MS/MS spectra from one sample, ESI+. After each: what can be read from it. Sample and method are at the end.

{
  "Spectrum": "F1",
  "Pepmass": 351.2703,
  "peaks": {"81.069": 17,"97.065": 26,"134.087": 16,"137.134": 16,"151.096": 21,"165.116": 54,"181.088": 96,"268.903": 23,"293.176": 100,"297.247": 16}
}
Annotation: By mass alone: 137.134 C10H17+. Observed at 4.9 min.

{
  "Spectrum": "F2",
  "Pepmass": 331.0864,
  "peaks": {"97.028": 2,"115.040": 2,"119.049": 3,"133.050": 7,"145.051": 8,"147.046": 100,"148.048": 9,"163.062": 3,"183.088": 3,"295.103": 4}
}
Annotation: Tentative formulas, best first: C13H20N2O4PS+ (score 0.14, explains 94%); C11H15N4O8+ (score 0.09, explains 91%). Observed at 0.5 min.

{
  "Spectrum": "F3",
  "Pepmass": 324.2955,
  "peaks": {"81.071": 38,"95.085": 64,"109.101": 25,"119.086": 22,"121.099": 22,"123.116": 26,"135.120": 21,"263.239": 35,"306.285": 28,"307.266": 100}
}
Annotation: Neutral losses: NH3 to 307.266, H2O to 306.285. By mass alone: 81.071 C6H9+. Observed at 5.0 min.

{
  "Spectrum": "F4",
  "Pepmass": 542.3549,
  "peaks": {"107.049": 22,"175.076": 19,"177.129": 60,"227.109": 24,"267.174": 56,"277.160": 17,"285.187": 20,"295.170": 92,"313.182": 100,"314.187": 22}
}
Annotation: Tentative formulas, best first: C29H52NO6S+ (score 0.10, explains 100%). Observed at 6.9 min.

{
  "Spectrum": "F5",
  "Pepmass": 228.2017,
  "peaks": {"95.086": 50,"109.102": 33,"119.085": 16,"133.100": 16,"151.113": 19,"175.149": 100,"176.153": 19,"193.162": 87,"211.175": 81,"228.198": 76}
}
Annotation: Neutral losses: NH3 to 211.175. Observed at 0.9 min.

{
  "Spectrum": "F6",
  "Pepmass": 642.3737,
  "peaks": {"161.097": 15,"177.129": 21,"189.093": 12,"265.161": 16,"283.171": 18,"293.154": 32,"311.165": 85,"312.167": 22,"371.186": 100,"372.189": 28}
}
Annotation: Tentative formulas, best first: C33H57NO9P+ (score 0.23, explains 100%). Observed at 8.1 min.

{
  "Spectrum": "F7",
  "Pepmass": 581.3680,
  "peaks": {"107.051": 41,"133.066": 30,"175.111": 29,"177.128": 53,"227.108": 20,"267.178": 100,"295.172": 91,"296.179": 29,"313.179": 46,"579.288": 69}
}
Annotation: Not annotated. Observed at 7.5 min.

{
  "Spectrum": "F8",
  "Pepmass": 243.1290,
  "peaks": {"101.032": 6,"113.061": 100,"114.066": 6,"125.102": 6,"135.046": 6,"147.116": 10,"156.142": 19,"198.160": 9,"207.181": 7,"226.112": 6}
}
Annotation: No annotation. Observed at 1.0 min.

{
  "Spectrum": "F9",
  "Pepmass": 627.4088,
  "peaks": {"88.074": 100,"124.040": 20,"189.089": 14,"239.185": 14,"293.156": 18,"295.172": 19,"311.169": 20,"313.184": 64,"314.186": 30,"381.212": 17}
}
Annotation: By mass alone: 88.074 C4H10NO+. Observed at 8.1 min.

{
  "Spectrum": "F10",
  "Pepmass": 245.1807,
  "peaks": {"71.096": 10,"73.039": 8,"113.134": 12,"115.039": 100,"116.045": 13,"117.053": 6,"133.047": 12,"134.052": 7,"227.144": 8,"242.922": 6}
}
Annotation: By mass alone: 113.134 C8H17+. Observed at 3.4 min.

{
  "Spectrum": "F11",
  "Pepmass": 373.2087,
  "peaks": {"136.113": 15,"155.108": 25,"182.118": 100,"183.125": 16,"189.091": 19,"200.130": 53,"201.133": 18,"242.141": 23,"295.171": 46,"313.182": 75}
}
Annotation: By mass alone: 136.113 C9H14N+. Observed at 5.8 min.

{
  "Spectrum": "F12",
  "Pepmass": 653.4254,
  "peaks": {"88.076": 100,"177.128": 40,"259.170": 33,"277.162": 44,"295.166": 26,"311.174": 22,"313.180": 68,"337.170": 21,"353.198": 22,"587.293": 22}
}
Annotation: By mass alone: 88.076 C4H10NO+. Observed at 9.2 min.

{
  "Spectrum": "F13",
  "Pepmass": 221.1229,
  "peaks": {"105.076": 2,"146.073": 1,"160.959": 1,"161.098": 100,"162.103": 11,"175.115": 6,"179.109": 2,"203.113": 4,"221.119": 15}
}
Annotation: Tentative formulas, best first: C10H21O3S+ (score 0.55, explains 60%). If right, neutral C10H20O3S, [M+H]+. Observed at 3.7 min.

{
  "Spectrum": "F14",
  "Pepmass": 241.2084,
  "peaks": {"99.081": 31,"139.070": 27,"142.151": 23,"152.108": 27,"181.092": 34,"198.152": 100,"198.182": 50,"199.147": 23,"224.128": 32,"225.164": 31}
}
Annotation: Unassigned. Observed at 0.6 min.

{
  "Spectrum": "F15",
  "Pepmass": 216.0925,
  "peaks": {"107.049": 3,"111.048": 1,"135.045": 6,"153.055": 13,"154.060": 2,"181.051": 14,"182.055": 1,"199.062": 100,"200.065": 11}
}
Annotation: No confident match or formula. Observed at 0.4 min.

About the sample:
Organism or sample type: Euphorbia amygdaloides
MS platform: Maxis II q-TOF
Preparation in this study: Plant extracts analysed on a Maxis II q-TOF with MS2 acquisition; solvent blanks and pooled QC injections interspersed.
Material: stem
Dataset: Various plant parts
